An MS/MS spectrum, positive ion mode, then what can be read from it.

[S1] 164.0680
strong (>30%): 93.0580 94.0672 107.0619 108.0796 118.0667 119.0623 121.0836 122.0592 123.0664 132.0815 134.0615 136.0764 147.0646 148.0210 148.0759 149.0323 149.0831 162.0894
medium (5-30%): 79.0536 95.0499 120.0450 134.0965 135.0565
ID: Low-mass fragments fit 123.0664 C5H7N4+. tR 0.5 min.

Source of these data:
Source given for the study: food metagenome
Instrument: maXis
Study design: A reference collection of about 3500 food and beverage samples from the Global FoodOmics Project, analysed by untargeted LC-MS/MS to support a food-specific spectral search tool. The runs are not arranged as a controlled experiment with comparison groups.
Material: food and beverage
Method: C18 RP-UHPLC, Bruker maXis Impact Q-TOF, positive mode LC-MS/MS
Extract: ethanol
Title: Global Foodomics dataset 3500
Keywords: food
MassIVE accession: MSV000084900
